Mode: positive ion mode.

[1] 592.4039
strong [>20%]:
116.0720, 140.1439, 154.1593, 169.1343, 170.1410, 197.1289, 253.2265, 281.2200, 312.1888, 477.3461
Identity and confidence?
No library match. No confident formula. Small ions: 154.1593 C10H20N+, 140.1439 C9H18N+, 116.0720 C5H10NO2+. It comes off at 6.1 min.

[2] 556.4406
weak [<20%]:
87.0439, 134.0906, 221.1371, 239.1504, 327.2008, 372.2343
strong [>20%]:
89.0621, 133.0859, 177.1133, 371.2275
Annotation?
Ion C28H62NO9+, likely [M+NH4]+ of C28H58O9; structure open. Class: Organooxygen compounds. It comes off at 8.0 min.
Assigned peaks: 87.0439 = C4H7O2+; 133.0859 = C6H13O3+; 177.1133 = C8H17O4+; 221.1371 = C10H21O5+; 239.1504 = C10H23O6+; 327.2008 = C14H31O8+; 371.2275 = C16H35O9+
Chance of each structure for C28H58O9 [M+NH4]+: Octaethylene glycol monododecyl ether, CCCCCCCCCCCCOCCOCCOCCOCCOCCOCCOCCOCCO (0.47); CCCCCCOCCOCCOCCOCCOCCOCCOCCOCCOCCCCCC (0.03); other (0.50)

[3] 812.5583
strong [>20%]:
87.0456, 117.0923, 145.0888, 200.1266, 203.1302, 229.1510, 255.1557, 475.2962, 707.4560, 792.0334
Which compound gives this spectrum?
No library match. No confident formula. Small ions: 87.0456 C4H7O2+. It comes off at 9.5 min.

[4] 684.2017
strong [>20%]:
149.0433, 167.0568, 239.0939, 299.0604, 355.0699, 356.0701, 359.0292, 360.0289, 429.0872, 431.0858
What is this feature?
Likely siloxane background ion. This scan alone may not settle the call. It comes off at 9.7 min.

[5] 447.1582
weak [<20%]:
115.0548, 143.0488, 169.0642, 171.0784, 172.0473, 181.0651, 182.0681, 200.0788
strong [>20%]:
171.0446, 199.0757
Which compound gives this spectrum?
Ion C22H27N2O6S+, likely [M+H]+ of C22H26N2O6S; structure open. Class: Carboxylic acids and derivatives. It comes off at 6.2 min.

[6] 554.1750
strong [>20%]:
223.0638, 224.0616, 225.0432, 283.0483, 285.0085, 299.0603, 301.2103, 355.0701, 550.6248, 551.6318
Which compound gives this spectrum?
Likely siloxane background ion. It comes off at 8.6 min.

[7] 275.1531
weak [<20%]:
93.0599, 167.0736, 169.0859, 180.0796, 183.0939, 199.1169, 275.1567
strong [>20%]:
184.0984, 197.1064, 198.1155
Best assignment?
Likely PTPD, Cc1ccccc1Nc1ccc(Nc2ccccc2)cc1 or a close isomer (C19H18N2, [M+H]+). Class: Benzene and substituted derivatives. It comes off at 7.8 min.
Assigned peaks: 180.0796 = C13H10N+ loss of C6H9N; 183.0939 = C12H11N2+ loss of C7H8; 197.1064 = C13H13N2+ loss of C6H6; 275.1567 = C19H19N2+ precursor
Chance of each structure for C19H18N2 [M+H]+: PTPD, Cc1ccccc1Nc1ccc(Nc2ccccc2)cc1 (0.43); 2-N-(2-methylphenyl)-1-N-phenylbenzene-1,2-diamine, Cc1ccccc1Nc1ccccc1Nc1ccccc1 (0.11); 2-N-(4-methylphenyl)-1-N-phenylbenzene-1,2-diamine, Cc1ccc(Nc2ccccc2Nc2ccccc2)cc1 (0.05); 2-N-(3-methylphenyl)-1-N-phenylbenzene-1,2-diamine, Cc1cccc(Nc2ccccc2Nc2ccccc2)c1 (0.04); 4-N-(4-methylphenyl)-1-N-phenylbenzene-1,4-diamine, Cc1ccc(Nc2ccc(Nc3ccccc3)cc2)cc1 (0.04); other (0.33)

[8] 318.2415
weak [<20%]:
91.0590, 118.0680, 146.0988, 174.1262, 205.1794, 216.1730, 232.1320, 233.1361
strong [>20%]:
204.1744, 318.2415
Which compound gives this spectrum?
Tentative composition C20H32NO2+. It comes off at 6.3 min.
Assigned peaks: 146.0988 = C10H12N+; 204.1744 = C14H22N+; 216.1730 = C15H22N+; 232.1320 = C14H18NO2+ loss of C6H14; 318.2415 = C20H32NO2+ precursor
Chance of each structure for C20H31NO2 [M+H]+: CC(C)(C)c1cc(N(CC=CO)CC=CO)cc(C(C)(C)C)c1 (0.05); CCN(CC)CC(OC(=O)C1CCCC1)c1ccc(C)c(C)c1 (0.04); drofenine, CCN(CC)CCOC(=O)C(c1ccccc1)C1CCCCC1 (0.03); other (0.88)

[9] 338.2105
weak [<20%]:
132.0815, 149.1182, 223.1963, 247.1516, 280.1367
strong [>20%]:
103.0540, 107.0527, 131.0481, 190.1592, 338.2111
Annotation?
Tentative composition C22H28NO2+. It comes off at 6.1 min.

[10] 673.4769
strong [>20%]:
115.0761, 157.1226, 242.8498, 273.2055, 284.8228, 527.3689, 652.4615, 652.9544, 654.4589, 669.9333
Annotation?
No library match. No confident formula. It comes off at 9.4 min.

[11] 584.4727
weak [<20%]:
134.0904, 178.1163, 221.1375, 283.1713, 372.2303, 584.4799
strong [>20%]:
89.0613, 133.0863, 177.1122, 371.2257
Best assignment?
Tentative composition C30H66NO9+. Class: Organooxygen compounds. It comes off at 8.4 min.
Assigned peaks: 89.0613 = C4H9O2+; 133.0863 = C6H13O3+; 177.1122 = C8H17O4+; 221.1375 = C10H21O5+; 371.2257 = C16H35O9+; 584.4799 = C30H66NO9+ precursor
Chance of each structure for C30H62O9 [M+NH4]+: CCCCCCCCCCCCCCOCCOCCOCCOCCOCCOCCOCCOCCO (0.47); other (0.53)

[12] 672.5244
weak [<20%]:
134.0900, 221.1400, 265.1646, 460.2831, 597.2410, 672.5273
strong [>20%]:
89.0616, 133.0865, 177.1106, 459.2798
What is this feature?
Tentative composition C34H74NO11+. This spectrum alone may not be enough to confirm it. It comes off at 8.3 min.
Assigned peaks: 89.0616 = C4H9O2+; 133.0865 = C6H13O3+; 221.1400 = C10H21O5+; 265.1646 = C12H25O6+; 459.2798 = C20H43O11+; 672.5273 = C34H74NO11+ precursor
Chance of each structure for C34H70O11 [M+NH4]+: CCCCCCCCCCCCCCOCCOCCOCCOCCOCCOCCOCCOCCOCCOCCO (0.17); other (0.83)

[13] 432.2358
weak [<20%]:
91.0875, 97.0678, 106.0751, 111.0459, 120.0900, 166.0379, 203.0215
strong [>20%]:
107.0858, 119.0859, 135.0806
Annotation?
Tentative composition C24H34NO6+. It comes off at 7.2 min.
Assigned peaks: 107.0858 = C8H11+; 111.0459 = C6H7O2+; 119.0859 = C9H11+; 135.0806 = C9H11O+

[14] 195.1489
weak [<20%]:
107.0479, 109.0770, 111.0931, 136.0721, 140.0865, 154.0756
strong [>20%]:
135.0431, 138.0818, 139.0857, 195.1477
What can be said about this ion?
Tentative composition C11H19N2O+. This spectrum alone may not be enough to confirm it. It comes off at 5.2 min.
Assigned peaks: 107.0479 = C7H7O+ loss of C4H12N2; 109.0770 = C6H9N2+ loss of C5H10O; 111.0931 = C6H11N2+ loss of C5H8O; 139.0857 = C7H11N2O+ loss of C4H8; 195.1477 = C11H19N2O+ precursor

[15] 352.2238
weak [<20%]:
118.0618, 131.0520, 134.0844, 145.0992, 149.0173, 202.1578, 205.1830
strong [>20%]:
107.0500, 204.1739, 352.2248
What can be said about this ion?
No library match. Tentative formulas, best first: C18H30N3O4+ 0.12. It comes off at 6.3 min.

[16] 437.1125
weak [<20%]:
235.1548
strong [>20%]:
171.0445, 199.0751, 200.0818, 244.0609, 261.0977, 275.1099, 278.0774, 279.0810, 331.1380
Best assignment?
Tentatively nafcillin, CCOc1ccc2ccccc2c1C(O)=NC1C(=O)N2C1SC(C)(C)C2C(=O)O (C21H22N2O5S, [M+Na]+). It comes off at 6.3 min.
Chance of each structure for C21H22N2O5S [M+Na]+: nafcillin, CCOc1ccc2ccccc2c1C(O)=NC1C(=O)N2C1SC(C)(C)C2C(=O)O (0.58); other (0.42)

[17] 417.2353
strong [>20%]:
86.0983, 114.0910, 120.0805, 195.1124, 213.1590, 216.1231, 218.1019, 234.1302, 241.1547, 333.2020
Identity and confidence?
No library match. No confident formula. Small ions: 86.0983 C5H12N+. It comes off at 5.6 min.

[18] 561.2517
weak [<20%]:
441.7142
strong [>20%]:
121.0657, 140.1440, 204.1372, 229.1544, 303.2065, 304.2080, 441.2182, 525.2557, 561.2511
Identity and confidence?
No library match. No confident formula. Small ions: 140.1440 C9H18N+. It comes off at 5.9 min.

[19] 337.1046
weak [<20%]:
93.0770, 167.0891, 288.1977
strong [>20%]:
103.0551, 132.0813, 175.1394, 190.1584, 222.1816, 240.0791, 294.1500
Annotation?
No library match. No confident formula. Small ions: 103.0551 C8H7+. It comes off at 6.1 min.

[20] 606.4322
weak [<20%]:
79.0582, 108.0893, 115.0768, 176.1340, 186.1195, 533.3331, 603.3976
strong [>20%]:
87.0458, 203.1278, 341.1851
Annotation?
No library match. No confident formula. Small ions: 87.0458 C4H7O2+. It comes off at 8.8 min.

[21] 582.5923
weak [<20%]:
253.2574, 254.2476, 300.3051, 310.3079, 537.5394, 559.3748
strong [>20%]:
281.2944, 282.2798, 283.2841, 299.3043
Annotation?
[M+NH4]+ of C36H72N2O2; a weak lead is N-[2-(hexadecanoylamino)ethyl]octadecanamide, CCCCCCCCCCCCCCCCCC(=O)NCCNC(=O)CCCCCCCCCCCCCCC or something close to it. This scan alone may not settle the call. It comes off at 9.8 min.
Assigned peaks: 254.2476 = C16H32NO+; 281.2944 = C18H37N2+; 282.2798 = C18H36NO+; 299.3043 = C18H39N2O+; 537.5394 = C34H69N2O2+ loss of C2H7N
Chance of each structure for C36H72N2O2 [M+NH4]+: N-[2-(hexadecanoylamino)ethyl]octadecanamide, CCCCCCCCCCCCCCCCCC(=O)NCCNC(=O)CCCCCCCCCCCCCCC (0.65); other (0.35)

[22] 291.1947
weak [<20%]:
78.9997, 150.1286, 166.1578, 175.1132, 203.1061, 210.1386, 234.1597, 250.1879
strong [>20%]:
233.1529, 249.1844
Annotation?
Tentative composition C18H27O3+. It comes off at 7.4 min.
Assigned peaks: 175.1132 = C12H15O+; 233.1529 = C15H21O2+ loss of C3H6O; 249.1844 = C16H25O2+ loss of C2H2O

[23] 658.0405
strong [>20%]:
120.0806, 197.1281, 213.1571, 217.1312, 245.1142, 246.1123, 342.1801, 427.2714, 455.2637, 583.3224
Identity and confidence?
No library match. No confident formula. It comes off at 5.6 min.

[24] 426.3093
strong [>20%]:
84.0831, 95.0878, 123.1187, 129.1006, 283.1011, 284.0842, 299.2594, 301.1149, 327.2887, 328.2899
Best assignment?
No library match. No confident formula. Small ions: 123.1187 C9H15+. It comes off at 8.3 min.

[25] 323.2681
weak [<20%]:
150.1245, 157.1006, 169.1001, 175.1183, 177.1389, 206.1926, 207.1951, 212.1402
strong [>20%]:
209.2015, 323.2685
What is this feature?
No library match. Tentative formulas, best first: C19H35N2O2+ 0.15. It comes off at 6.1 min.

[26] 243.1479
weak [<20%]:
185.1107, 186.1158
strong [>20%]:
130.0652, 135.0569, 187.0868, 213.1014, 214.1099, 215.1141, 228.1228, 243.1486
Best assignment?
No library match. No confident formula. Mass differences fit C4H8 to 187.0868. It comes off at 6.1 min.

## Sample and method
Organism: Staphylococcus aureus
MS platform: maxis
Preparation in this study: Untargeted reversed-phase C18 HRLC-MS/MS on a Bruker maxis instrument.
Sample: medium: RPMI
Dataset: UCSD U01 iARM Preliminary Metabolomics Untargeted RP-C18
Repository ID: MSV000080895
